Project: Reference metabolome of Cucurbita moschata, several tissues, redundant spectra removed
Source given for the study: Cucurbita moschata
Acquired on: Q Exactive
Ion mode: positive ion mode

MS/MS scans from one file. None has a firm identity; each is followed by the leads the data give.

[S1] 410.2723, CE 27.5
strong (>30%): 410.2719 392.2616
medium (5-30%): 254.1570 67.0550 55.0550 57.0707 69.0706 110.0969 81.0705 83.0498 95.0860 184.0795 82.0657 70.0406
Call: Fragments with one fitting formula: 110.0969 C7H12N+, 95.0860 C7H11+, 83.0498 C5H7O+, 82.0657 C5H8N+, 81.0705 C6H9+, 70.0406 C2H4N3+.

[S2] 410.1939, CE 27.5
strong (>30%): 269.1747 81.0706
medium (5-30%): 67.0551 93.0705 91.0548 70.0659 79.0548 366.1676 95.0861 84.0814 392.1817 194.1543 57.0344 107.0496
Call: Tentative formulas, best first: C17H33NO8P+ (score 0.60, explains 76%); C22H29NNaO5+ (score 0.14, explains 76%). Top candidate: [M+H]+ of C17H32NO8P. Assuming C17H33NO8P+: assigned ions: 269.1747 C15H25O4+, 93.0705 C7H9+, 91.0548 C7H7+, 81.0706 C6H9+, 70.0659 C4H8N+, 67.0551 C5H7+. Losses from the precursor: C2H8NO4P to 269.1747.

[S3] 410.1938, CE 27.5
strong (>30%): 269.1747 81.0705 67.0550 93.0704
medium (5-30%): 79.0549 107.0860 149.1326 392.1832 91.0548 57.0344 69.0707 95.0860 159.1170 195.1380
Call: Losses from the precursor: C2H8NO4P to 269.1747. Fragments with one fitting formula: 159.1170 C12H15+, 149.1326 C11H17+, 107.0860 C8H11+, 95.0860 C7H11+, 93.0704 C7H9+, 91.0548 C7H7+, 81.0705 C6H9+, 79.0549 C6H7+.

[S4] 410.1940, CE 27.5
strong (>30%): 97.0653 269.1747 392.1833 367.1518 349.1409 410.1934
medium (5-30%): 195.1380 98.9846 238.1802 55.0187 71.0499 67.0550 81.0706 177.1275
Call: Tentative formulas, best first: C17H33NO8P+ (score 0.68, explains 78%); C22H29NNaO5+ (score 0.24, explains 84%). Top candidate: [M+H]+ of C17H32NO8P. Losses from the precursor: C2H8NO4P to 269.1747. Fragments with one fitting formula: 97.0653 C6H9O+, 81.0706 C6H9+.

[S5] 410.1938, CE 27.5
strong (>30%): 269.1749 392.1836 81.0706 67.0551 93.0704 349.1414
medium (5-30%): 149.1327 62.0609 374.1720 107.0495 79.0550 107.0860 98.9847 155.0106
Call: Tentative formulas, best first: C17H33NO8P+ (score 0.67, explains 76%); C22H29NNaO5+ (score 0.29, explains 76%). Top candidate: [M+H]+ of C17H32NO8P. Losses from the precursor: H2O to 392.1836, C2H8NO4P to 269.1749. Fragments with one fitting formula: 149.1327 C11H17+, 107.0860 C8H11+, 107.0495 C7H7O+, 93.0704 C7H9+, 81.0706 C6H9+, 79.0550 C6H7+.

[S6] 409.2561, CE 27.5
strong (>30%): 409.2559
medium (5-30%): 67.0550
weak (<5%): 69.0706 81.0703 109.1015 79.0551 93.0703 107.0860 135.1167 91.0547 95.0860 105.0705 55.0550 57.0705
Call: C21H38NaO6+; most likely C21H38O6 as [M+Na]+. No structure assigned.

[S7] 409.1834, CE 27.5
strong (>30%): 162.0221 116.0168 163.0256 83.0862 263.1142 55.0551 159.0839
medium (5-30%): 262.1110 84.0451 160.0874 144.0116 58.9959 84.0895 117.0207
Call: Fragments with one fitting formula: 160.0874 C9H10N3+, 84.0451 C4H6NO+, 83.0862 C6H11+. Commonly read as 84.0451 (glutamate or glutamine fragment), though other structures fit.

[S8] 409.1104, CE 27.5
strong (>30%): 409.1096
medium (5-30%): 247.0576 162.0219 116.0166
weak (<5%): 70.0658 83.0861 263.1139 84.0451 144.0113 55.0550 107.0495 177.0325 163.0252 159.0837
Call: Losses from the precursor: C6H10O5 to 247.0576. Fragments with one fitting formula: 107.0495 C7H7O+, 84.0451 C4H6NO+, 83.0861 C6H11+, 70.0658 C4H8N+. Commonly read as 84.0451 (glutamate or glutamine fragment), 70.0658 (proline immonium), though other structures fit.

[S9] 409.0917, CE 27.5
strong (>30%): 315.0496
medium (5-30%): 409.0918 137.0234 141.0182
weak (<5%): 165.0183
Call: The ion is C22H17O8+.

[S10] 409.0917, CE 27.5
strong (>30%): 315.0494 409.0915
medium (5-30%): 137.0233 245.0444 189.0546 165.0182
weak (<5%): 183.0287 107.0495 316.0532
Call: The ion is C22H17O8+.

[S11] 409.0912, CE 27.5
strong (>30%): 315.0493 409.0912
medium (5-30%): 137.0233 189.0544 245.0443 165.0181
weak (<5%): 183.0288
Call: The ion is C22H17O8+.

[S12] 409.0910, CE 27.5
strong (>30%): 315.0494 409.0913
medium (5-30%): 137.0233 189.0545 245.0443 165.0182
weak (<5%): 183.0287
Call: The ion is C22H17O8+.

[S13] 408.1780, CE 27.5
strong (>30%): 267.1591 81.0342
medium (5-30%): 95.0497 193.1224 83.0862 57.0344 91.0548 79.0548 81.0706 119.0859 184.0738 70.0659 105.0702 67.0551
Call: Fragment formulas: 267.1591 C15H23O4+, 193.1224 C12H17O2+, 95.0497 C6H7O+, 83.0862 C6H11+, 81.0342 C5H5O+, 57.0344 C3H5O+. Tentative composition C17H31NO8P+.

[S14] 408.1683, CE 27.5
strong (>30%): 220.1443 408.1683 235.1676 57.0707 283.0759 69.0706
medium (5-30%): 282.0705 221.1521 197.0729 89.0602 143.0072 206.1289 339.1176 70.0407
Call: Tentative composition C20H27ClN3O4+.

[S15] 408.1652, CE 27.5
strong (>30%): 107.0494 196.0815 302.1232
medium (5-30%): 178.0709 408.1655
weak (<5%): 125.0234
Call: Tentative composition C20H26NO8+.

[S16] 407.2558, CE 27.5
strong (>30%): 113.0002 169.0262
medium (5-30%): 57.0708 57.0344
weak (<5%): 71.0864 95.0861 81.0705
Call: C20H40O6P+; most likely C20H39O6P as [M+H]+. No structure assigned. Class: Glycerophospholipids.
Possible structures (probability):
CCCCCCCCCCCCCCCC(=O)OCC1COP(=O)(OC)O1 as [M+H]+ (in silico), p=0.16
CCCCCCCCCCCCCCCC(=O)OCC(O)COP(=O)(O)OC as [M+H-H2O]+, p=0.09
not listed, p=0.75

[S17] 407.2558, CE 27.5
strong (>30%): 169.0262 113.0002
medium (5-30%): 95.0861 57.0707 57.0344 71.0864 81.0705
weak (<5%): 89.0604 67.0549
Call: Assigned ions: 169.0262 C4H10O5P+, 113.0002 CH6O4P+, 95.0861 C7H11+. C20H40O6P+; most likely C20H39O6P as [M+H]+. No structure assigned. Class: Glycerophospholipids.
Possible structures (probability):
CCCCCCCCCCCCCCCC(=O)OCC1COP(=O)(OC)O1 as [M+H]+ (in silico), p=0.16
CCCCCCCCCCCCCCCC(=O)OCC(O)COP(=O)(O)OC as [M+H-H2O]+, p=0.09
not listed, p=0.75

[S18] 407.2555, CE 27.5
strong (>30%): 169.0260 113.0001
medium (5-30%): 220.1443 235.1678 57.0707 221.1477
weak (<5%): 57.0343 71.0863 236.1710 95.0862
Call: C20H40O6P+; most likely C20H39O6P as [M+H]+. No structure assigned. Class: Glycerophospholipids.
Possible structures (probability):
CCCCCCCCCCCCCCCC(=O)OCC1COP(=O)(OC)O1 as [M+H]+ (in silico), p=0.16
CCCCCCCCCCCCCCCC(=O)OCC(O)COP(=O)(O)OC as [M+H-H2O]+, p=0.09
not listed, p=0.75

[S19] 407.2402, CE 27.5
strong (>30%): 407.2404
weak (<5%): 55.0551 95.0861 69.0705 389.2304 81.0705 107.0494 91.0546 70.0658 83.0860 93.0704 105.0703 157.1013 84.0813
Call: Losses from the precursor: H2O to 389.2304. Fragments with one fitting formula: 107.0494 C7H7O+, 95.0861 C7H11+, 93.0704 C7H9+, 91.0546 C7H7+, 83.0860 C6H11+, 81.0705 C6H9+, 70.0658 C4H8N+, 69.0705 C5H9+. Commonly read as 91.0546 (benzyl or tropylium), 70.0658 (proline immonium), though other structures fit.

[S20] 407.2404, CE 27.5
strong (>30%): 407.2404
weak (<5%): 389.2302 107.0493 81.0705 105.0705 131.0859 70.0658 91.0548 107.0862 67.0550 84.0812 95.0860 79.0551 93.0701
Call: Losses from the precursor: H2O to 389.2302. Fragments with one fitting formula: 131.0859 C10H11+, 107.0862 C8H11+, 107.0493 C7H7O+, 105.0705 C8H9+, 91.0548 C7H7+, 84.0812 C5H10N+, 81.0705 C6H9+, 70.0658 C4H8N+. Commonly read as 91.0548 (benzyl or tropylium), 84.0812 (lysine or pipecolate immonium), 70.0658 (proline immonium), though other structures fit.

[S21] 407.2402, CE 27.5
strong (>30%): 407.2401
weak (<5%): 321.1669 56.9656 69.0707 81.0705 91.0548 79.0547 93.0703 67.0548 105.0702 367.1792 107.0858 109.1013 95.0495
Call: Assigned ions: 91.0548 C7H7+, 81.0705 C6H9+, 69.0707 C5H9+. C21H36NaO6+; most likely C21H36O6 as [M+Na]+. No structure assigned.

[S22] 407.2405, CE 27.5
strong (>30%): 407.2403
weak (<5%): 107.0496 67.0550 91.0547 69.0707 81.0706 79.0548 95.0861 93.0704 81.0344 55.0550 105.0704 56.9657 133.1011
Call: C21H36NaO6+; most likely C21H36O6 as [M+Na]+. No structure assigned.

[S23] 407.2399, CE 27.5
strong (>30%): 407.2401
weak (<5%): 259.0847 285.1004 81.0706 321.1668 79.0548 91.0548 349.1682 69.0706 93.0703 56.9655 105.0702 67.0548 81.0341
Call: Fragments with one fitting formula: 105.0702 C8H9+, 93.0703 C7H9+, 91.0548 C7H7+, 81.0706 C6H9+, 81.0341 C5H5O+, 79.0548 C6H7+, 69.0706 C5H9+, 67.0548 C5H7+. Commonly read as 91.0548 (benzyl or tropylium), though other structures fit.

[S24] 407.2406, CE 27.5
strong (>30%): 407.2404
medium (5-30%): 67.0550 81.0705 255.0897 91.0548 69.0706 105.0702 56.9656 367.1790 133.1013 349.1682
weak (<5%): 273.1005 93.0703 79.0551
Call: C21H36NaO6+; most likely C21H36O6 as [M+Na]+. No structure assigned.

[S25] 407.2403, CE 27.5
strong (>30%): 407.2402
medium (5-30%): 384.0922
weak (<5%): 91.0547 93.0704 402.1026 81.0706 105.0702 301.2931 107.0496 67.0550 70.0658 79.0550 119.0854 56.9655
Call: Fragments with one fitting formula: 119.0854 C9H11+, 107.0496 C7H7O+, 105.0702 C8H9+, 93.0704 C7H9+, 91.0547 C7H7+, 81.0706 C6H9+, 79.0550 C6H7+, 70.0658 C4H8N+. Commonly read as 91.0547 (benzyl or tropylium), 70.0658 (proline immonium), though other structures fit.

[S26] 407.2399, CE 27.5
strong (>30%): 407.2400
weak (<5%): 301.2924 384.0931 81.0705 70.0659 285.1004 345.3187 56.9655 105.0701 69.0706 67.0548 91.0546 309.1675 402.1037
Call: Fragments with one fitting formula: 105.0701 C8H9+, 91.0546 C7H7+, 81.0705 C6H9+, 69.0706 C5H9+, 67.0548 C5H7+. Commonly read as 91.0546 (benzyl or tropylium), though other structures fit.

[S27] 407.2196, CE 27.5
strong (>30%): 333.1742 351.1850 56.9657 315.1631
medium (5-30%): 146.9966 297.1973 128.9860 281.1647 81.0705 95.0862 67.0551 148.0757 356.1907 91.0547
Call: Fragments with one fitting formula: 148.0757 C9H10NO+, 95.0862 C7H11+, 91.0547 C7H7+, 81.0705 C6H9+. Commonly read as 91.0547 (benzyl or tropylium), though other structures fit.

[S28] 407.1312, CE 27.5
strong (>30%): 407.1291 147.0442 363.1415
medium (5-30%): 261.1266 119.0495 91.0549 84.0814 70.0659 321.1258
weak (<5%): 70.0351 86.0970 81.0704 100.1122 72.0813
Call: Losses from the precursor: CO2 to 363.1415. Fragments with one fitting formula: 100.1122 C6H14N+, 91.0549 C7H7+, 86.0970 C5H12N+, 84.0814 C5H10N+, 81.0704 C6H9+, 72.0813 C4H10N+. Commonly read as 91.0549 (benzyl or tropylium), 84.0814 (lysine or pipecolate immonium), though other structures fit.

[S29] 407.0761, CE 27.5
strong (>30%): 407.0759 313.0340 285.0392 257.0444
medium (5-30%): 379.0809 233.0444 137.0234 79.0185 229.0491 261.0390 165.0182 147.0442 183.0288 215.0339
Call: C22H15O8+; most likely C22H14O8 as [M+H]+. No structure assigned.
